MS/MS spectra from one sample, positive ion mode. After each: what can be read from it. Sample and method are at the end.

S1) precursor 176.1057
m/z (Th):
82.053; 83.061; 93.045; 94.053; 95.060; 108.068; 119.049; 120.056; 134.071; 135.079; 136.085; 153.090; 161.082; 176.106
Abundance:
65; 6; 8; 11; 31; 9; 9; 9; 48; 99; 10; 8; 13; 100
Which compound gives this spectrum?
No formula scored well. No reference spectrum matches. It comes off at 8.1 min.

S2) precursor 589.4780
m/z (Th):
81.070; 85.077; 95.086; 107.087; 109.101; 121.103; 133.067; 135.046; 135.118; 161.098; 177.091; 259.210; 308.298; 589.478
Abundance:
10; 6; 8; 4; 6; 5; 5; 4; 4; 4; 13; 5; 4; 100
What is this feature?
Best ion formula, uncertain: C35H66NaO5+. This scan alone may not settle the call. It comes off at 8.2 min.
Assigned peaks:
- 81.070 C6H9+
- 95.086 C7H11+
- 107.087 C8H11+
- 109.101 C8H13+
- 177.091 C11H13O2+
- 589.478 C35H66NaO5+ (precursor)

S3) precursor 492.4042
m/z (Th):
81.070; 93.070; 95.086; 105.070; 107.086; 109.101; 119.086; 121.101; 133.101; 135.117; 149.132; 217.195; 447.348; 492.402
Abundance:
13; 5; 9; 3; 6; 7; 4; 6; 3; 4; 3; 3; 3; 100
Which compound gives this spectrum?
Ion C30H54NO4+, likely [M+NH4]+ of C30H50O4; structure open. Likely class: Prenol lipids. It comes off at 8.2 min.
Ranked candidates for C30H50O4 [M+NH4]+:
- eichlerianic acid, C=C(C)C1CCC2(C)C(CCC3C(C4(C)CCC(C(C)(C)O)O4)CCC32C)C1(C)CCC(=O)O: 34%
- CC(C)=CCCC(C)=CCCC(C)=CCCC=C(C)CC=CC1(C)CCC(C(C)(C)OO)OO1: 5%
- C=C(C)C(=O)CCC(C)(O)C1CCC2(C)C1C(O)CC1C3(C)CCC(O)C(C)(C)C3CCC12C: 5%
- not listed: 56%
Assigned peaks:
- 81.070 C6H9+
- 93.070 C7H9+
- 95.086 C7H11+
- 105.070 C8H9+
- 107.086 C8H11+
- 109.101 C8H13+
- 119.086 C9H11+
- 133.101 C10H13+
- 149.132 C11H17+
- 217.195 C16H25+
- 447.348 C28H47O4+ loss of C2H7N
- 492.402 C30H54NO4+ (precursor)

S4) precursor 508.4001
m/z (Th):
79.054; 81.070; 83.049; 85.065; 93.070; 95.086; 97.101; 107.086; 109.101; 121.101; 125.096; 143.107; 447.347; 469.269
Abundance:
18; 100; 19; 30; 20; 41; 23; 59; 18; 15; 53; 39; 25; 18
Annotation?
Ion C30H54NO5+, likely [M+NH4]+ of C30H50O5; structure open. Likely class: Prenol lipids. It comes off at 8.2 min.
Assigned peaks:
- 79.054 C6H7+
- 81.070 C6H9+
- 83.049 C5H7O+
- 85.065 C5H9O+
- 93.070 C7H9+
- 95.086 C7H11+
- 97.101 C7H13+
- 107.086 C8H11+
- 109.101 C8H13+
- 125.096 C8H13O+
- 143.107 C8H15O2+
- 447.347 C28H47O4+ loss of C2H7NO

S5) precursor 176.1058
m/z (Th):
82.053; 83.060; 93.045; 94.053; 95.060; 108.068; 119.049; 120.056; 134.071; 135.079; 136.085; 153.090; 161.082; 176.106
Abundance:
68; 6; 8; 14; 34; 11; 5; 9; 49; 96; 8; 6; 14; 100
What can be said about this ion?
Best ion formula, uncertain: C11H14NO+. This spectrum alone may not be enough to confirm it. It comes off at 8.2 min.

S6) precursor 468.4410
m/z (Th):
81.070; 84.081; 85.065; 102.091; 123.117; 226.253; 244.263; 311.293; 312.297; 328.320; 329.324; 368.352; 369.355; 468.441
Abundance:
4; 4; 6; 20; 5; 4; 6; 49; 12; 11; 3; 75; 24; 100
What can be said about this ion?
[M+H]+ of C29H57NO3; a weak lead is CCCCCCCCCCCCCCCCCC(=O)OCCN1C(C)(C)CC(O)CC1(C)C or something close to it. Likely class: Fatty Acyls. It comes off at 8.3 min.
Ranked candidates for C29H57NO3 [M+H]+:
- CCCCCCCCCCCCCCCCCC(=O)OCCN1C(C)(C)CC(O)CC1(C)C: 62%
- not listed: 38%
Assigned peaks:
- 81.070 C6H9+
- 84.081 C5H10N+
- 85.065 C5H9O+
- 102.091 C5H12NO+
- 226.253 C15H32N+
- 244.263 C15H34NO+
- 311.293 C20H39O2+
- 328.320 C20H42NO2+
- 368.352 C23H46NO2+
- 468.441 C29H58NO3+ (precursor)

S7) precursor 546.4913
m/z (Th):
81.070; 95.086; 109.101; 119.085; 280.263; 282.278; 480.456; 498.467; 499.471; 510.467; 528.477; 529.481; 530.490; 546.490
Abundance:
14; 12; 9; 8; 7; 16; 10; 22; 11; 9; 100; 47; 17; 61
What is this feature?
Best ion formula, uncertain: C35H64NO3+. This scan alone may not settle the call. It comes off at 8.3 min.
Assigned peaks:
- 81.070 C6H9+
- 95.086 C7H11+
- 109.101 C8H13+
- 119.085 C9H11+
- 280.263 C18H34NO+
- 282.278 C18H36NO+
- 480.456 C34H58N+ loss of CH6O3
- 498.467 C34H60NO+ loss of CH4O2
- 510.467 C35H60NO+ loss of 2 H2O
- 528.477 C35H62NO2+ loss of H2O
- 546.490 C35H64NO3+ (precursor)

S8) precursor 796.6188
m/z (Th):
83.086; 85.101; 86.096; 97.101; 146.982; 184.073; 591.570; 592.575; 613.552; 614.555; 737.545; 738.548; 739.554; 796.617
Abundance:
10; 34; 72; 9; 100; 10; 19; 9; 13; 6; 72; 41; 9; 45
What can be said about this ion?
Ion C44H88NNaO7P+, likely [M+Na]+ of C44H88NO7P; structure open. Likely class: Glycerophospholipids. It comes off at 8.3 min.
Assigned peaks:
- 83.086 C6H11+
- 85.101 C6H13+
- 86.096 C5H12N+
- 97.101 C7H13+
- 146.982 C2H5NaO4P+
- 737.545 C41H79NaO7P+ loss of C3H9N
- 796.617 C44H88NNaO7P+ (precursor)

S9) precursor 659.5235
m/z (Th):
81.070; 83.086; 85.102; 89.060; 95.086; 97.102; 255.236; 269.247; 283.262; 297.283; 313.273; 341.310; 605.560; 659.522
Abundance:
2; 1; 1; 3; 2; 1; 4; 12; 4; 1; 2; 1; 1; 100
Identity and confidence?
Low-mass fragments fit 97.102 C7H13+, 95.086 C7H11+, 89.060 C4H9O2+, 85.102 C6H13+, 83.086 C6H11+, 81.070 C6H9+. No formula scored well. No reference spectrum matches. It comes off at 8.3 min.

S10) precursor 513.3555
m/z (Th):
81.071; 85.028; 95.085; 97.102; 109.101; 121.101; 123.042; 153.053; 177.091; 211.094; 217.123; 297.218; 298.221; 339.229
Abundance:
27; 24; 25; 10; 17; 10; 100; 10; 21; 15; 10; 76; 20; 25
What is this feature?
Best ion formula, uncertain: C30H50NaO5+. It comes off at 8.3 min.
Assigned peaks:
- 81.071 C6H9+
- 85.028 C4H5O2+
- 95.085 C7H11+
- 97.102 C7H13+
- 109.101 C8H13+
- 123.042 C5H8NaO2+
- 153.053 C6H10NaO3+
- 177.091 C11H13O2+
- 211.094 C9H16NaO4+
- 217.123 C14H17O2+
- 297.218 C19H30NaO+
- 339.229 C21H32NaO2+

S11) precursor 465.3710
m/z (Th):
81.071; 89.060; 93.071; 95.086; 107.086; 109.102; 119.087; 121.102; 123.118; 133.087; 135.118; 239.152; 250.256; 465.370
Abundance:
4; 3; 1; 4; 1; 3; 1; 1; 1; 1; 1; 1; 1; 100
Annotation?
Low-mass fragments fit 107.086 C8H11+, 95.086 C7H11+, 93.071 C7H9+, 89.060 C4H9O2+, 81.071 C6H9+. No formula scored well. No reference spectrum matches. It comes off at 8.3 min.

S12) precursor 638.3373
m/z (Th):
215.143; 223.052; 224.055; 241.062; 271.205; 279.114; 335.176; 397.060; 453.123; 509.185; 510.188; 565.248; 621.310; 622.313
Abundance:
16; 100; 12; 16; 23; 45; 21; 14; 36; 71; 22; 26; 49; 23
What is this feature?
Tentatively CC(C)(C)c1ccc(OP2OCC3(CO2)COP(=O)(Oc2ccc(C(C)(C)C)cc2C(C)(C)C)OC3)c(C(C)(C)C)c1 (C33H50O7P2, [M+NH4]+). It comes off at 8.3 min.
Ranked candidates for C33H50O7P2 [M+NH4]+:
- CC(C)(C)c1ccc(OP2OCC3(CO2)COP(=O)(Oc2ccc(C(C)(C)C)cc2C(C)(C)C)OC3)c(C(C)(C)C)c1: 55%
- not listed: 45%
Assigned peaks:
- 215.143 C15H19O+
- 223.052 C11H12O3P+
- 241.062 C11H14O4P+
- 271.205 C19H27O+
- 279.114 C15H20O3P+
- 397.060 C17H19O7P2+
- 453.123 C21H27O7P2+
- 509.185 C25H35O7P2+
- 565.248 C29H43O7P2+ loss of C4H11N
- 621.310 C33H51O7P2+ loss of NH3

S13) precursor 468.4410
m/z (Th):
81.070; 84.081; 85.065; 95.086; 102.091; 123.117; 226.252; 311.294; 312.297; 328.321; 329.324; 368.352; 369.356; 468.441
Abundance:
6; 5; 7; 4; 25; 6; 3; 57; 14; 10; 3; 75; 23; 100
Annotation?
[M+H]+ of C29H57NO3; a weak lead is CCCCCCCCCCCCCCCCCC(=O)OCCN1C(C)(C)CC(O)CC1(C)C or something close to it. Likely class: Fatty Acyls. It comes off at 8.4 min.
Ranked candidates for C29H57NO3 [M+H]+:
- CCCCCCCCCCCCCCCCCC(=O)OCCN1C(C)(C)CC(O)CC1(C)C: 61%
- not listed: 39%
Assigned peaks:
- 81.070 C6H9+
- 84.081 C5H10N+
- 85.065 C5H9O+
- 95.086 C7H11+
- 102.091 C5H12NO+
- 311.294 C20H39O2+
- 328.321 C20H42NO2+
- 368.352 C23H46NO2+
- 468.441 C29H58NO3+ (precursor)

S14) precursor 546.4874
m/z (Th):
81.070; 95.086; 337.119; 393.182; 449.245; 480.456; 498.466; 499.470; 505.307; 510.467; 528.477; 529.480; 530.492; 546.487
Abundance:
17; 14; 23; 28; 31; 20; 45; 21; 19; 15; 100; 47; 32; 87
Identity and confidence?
Tentatively the lipid Cer 35:4;O2 (C35H63NO3, [M+H]+). It comes off at 8.4 min.
Assigned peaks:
- 81.070 C6H9+
- 95.086 C7H11+
- 480.456 C34H58N+ loss of CH6O3
- 498.466 C34H60NO+ loss of CH4O2
- 510.467 C35H60NO+ loss of 2 H2O
- 528.477 C35H62NO2+ loss of H2O
- 546.487 C35H64NO3+ (precursor)

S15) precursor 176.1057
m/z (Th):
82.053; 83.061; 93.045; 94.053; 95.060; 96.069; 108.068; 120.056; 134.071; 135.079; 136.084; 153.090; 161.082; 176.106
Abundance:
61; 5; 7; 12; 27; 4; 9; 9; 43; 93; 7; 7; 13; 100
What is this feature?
Low-mass fragments fit 134.071 C7H8N3+, 120.056 C6H6N3+. No formula scored well. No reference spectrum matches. It comes off at 8.4 min.

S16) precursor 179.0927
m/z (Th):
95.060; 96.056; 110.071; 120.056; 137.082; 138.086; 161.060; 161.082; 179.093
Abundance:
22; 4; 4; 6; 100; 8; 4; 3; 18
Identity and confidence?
Ion C8H11N4O+, likely [M+H]+ of C8H10N4O; structure open. It comes off at 8.4 min.
Assigned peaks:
- 95.060 C5H7N2+ loss of C3H4N2O
- 96.056 C4H6N3+ loss of C4H5NO
- 110.071 C5H8N3+ loss of C3H3NO
- 120.056 C6H6N3+ loss of C2H5NO
- 137.082 C6H9N4+ loss of C2H2O
- 179.093 C8H11N4O+ (precursor)

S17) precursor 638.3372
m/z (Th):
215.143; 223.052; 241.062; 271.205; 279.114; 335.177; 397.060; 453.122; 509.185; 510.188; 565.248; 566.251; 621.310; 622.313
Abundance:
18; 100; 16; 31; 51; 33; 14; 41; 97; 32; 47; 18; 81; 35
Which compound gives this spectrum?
Tentatively CC(C)(C)c1ccc(OP2OCC3(CO2)COP(=O)(Oc2ccc(C(C)(C)C)cc2C(C)(C)C)OC3)c(C(C)(C)C)c1 (C33H50O7P2, [M+NH4]+). It comes off at 8.4 min.
Ranked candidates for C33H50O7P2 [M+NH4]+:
- CC(C)(C)c1ccc(OP2OCC3(CO2)COP(=O)(Oc2ccc(C(C)(C)C)cc2C(C)(C)C)OC3)c(C(C)(C)C)c1: 55%
- not listed: 45%
Assigned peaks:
- 215.143 C15H19O+
- 223.052 C11H12O3P+
- 241.062 C11H14O4P+
- 271.205 C19H27O+
- 397.060 C17H19O7P2+
- 453.122 C21H27O7P2+
- 509.185 C25H35O7P2+
- 565.248 C29H43O7P2+ loss of C4H11N
- 621.310 C33H51O7P2+ loss of NH3

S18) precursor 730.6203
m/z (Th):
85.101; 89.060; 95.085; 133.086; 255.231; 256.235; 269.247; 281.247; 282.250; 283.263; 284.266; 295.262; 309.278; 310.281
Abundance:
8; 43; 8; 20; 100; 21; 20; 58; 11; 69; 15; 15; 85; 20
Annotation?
Low-mass fragments fit 95.085 C7H11+, 89.060 C4H9O2+, 85.101 C6H13+. No formula scored well. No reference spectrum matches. It comes off at 8.5 min.

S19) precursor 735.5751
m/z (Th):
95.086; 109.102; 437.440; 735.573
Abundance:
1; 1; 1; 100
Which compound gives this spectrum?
Best ion formula, uncertain: C42H80NaO8+. It comes off at 8.5 min.
Assigned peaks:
- 95.086 C7H11+
- 109.102 C8H13+
- 735.573 C42H80NaO8+ (precursor)

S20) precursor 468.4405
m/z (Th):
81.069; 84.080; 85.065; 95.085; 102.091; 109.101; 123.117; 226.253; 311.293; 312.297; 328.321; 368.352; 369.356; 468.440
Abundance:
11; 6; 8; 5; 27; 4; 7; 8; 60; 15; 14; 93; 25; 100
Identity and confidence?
[M+H]+ of C29H57NO3; a weak lead is CCCCCCCCCCCCCCCCCC(=O)OCCN1C(C)(C)CC(O)CC1(C)C or something close to it. Likely class: Fatty Acyls. It comes off at 8.5 min.
Ranked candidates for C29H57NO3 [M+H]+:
- CCCCCCCCCCCCCCCCCC(=O)OCCN1C(C)(C)CC(O)CC1(C)C: 60%
- not listed: 40%
Assigned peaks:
- 81.069 C6H9+
- 84.080 C5H10N+
- 85.065 C5H9O+
- 95.085 C7H11+
- 102.091 C5H12NO+
- 109.101 C8H13+
- 226.253 C15H32N+
- 311.293 C20H39O2+
- 328.321 C20H42NO2+
- 368.352 C23H46NO2+
- 468.440 C29H58NO3+ (precursor)

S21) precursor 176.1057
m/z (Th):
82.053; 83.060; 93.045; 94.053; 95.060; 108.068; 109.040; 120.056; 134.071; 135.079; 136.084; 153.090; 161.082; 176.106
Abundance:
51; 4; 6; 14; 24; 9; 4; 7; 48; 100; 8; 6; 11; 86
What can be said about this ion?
Low-mass fragments fit 134.071 C7H8N3+, 120.056 C6H6N3+. No formula scored well. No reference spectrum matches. It comes off at 8.5 min.

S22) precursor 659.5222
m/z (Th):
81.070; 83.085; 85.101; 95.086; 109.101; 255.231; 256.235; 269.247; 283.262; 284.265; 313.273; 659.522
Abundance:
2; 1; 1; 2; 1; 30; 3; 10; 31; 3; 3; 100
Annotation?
Best ion formula, uncertain: C39H72NaO6+. It comes off at 8.5 min.
Assigned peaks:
- 81.070 C6H9+
- 85.101 C6H13+
- 95.086 C7H11+
- 109.101 C8H13+
- 255.231 C16H31O2+
- 269.247 C17H33O2+
- 283.262 C18H35O2+
- 313.273 C19H37O3+
- 659.522 C39H72NaO6+ (precursor)

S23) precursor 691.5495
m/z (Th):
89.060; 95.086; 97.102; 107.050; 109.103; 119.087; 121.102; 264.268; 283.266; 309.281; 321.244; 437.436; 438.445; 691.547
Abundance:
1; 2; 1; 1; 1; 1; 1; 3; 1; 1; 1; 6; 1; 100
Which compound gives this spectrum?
Low-mass fragments fit 107.050 C7H7O+, 97.102 C7H13+, 95.086 C7H11+, 89.060 C4H9O2+. No formula scored well. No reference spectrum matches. It comes off at 8.5 min.

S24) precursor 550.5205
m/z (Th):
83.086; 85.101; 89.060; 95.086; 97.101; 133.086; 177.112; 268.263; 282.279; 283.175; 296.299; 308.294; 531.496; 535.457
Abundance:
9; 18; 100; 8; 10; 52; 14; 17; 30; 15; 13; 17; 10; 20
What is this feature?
Low-mass fragments fit 97.101 C7H13+, 95.086 C7H11+, 89.060 C4H9O2+, 85.101 C6H13+, 83.086 C6H11+. No formula scored well. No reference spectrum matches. It comes off at 8.5 min.

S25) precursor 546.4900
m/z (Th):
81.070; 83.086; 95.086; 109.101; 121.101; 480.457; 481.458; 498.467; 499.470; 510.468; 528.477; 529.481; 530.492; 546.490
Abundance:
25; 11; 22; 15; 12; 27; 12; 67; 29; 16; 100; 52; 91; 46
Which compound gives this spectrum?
Tentatively the lipid Cer 35:4;O2 (C35H63NO3, [M+H]+). This scan alone may not settle the call. It comes off at 8.6 min.
Assigned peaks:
- 81.070 C6H9+
- 83.086 C6H11+
- 95.086 C7H11+
- 109.101 C8H13+
- 480.457 C34H58N+ loss of CH6O3
- 498.467 C34H60NO+ loss of CH4O2
- 510.468 C35H60NO+ loss of 2 H2O
- 528.477 C35H62NO2+ loss of H2O
- 546.490 C35H64NO3+ (precursor)

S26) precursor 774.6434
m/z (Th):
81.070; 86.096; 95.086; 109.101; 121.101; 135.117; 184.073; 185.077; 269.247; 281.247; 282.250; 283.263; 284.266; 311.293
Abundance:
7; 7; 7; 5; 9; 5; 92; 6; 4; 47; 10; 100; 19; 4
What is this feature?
Low-mass fragments fit 95.086 C7H11+, 86.096 C5H12N+, 81.070 C6H9+. No formula scored well. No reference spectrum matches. It comes off at 8.6 min.

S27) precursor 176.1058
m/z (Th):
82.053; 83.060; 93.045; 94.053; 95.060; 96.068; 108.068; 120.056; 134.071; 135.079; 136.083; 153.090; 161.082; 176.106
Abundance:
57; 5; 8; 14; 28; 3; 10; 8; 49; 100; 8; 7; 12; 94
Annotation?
Best ion formula, uncertain: C11H14NO+. This spectrum alone may not be enough to confirm it. It comes off at 8.6 min.

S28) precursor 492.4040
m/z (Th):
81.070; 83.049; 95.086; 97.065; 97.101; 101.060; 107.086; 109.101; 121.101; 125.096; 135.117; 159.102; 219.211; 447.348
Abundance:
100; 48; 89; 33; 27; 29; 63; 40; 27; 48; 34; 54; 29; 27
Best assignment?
Ion C30H54NO4+, likely [M+NH4]+ of C30H50O4; structure open. Likely class: Prenol lipids. It comes off at 8.6 min.
Ranked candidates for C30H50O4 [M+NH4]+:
- eichlerianic acid, C=C(C)C1CCC2(C)C(CCC3C(C4(C)CCC(C(C)(C)O)O4)CCC32C)C1(C)CCC(=O)O: 34%
- CC(C)=CCCC(C)=CCCC(C)=CCCC=C(C)CC=CC1(C)CCC(C(C)(C)OO)OO1: 5%
- C=C(C)C(=O)CCC(C)(O)C1CCC2(C)C1C(O)CC1C3(C)CCC(O)C(C)(C)C3CCC12C: 5%
- not listed: 56%
Assigned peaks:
- 81.070 C6H9+
- 83.049 C5H7O+
- 95.086 C7H11+
- 97.065 C6H9O+
- 97.101 C7H13+
- 101.060 C5H9O2+
- 107.086 C8H11+
- 109.101 C8H13+
- 125.096 C8H13O+
- 159.102 C8H15O3+
- 219.211 C16H27+
- 447.348 C28H47O4+ loss of C2H7N

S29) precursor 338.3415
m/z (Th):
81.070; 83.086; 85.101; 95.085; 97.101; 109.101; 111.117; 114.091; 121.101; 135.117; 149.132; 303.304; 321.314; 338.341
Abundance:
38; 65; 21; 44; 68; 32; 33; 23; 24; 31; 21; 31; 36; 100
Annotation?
Ion C22H44NO+, likely [M+H]+ of C22H43NO; structure open. Likely class: Fatty Acyls. It comes off at 8.6 min.
Assigned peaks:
- 81.070 C6H9+
- 83.086 C6H11+
- 85.101 C6H13+
- 95.085 C7H11+
- 97.101 C7H13+
- 109.101 C8H13+
- 111.117 C8H15+
- 114.091 C6H12NO+
- 149.132 C11H17+
- 303.304 C22H39+ loss of H2O + NH3
- 321.314 C22H41O+ loss of NH3
- 338.341 C22H44NO+ (precursor)

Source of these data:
The study covers: Homo sapiens, Propionibacterium acnes
MS platform: Q Exactive
Preparation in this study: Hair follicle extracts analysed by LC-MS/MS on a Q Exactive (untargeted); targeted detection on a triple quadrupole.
Data set: hair follicles propimycin detection
MassIVE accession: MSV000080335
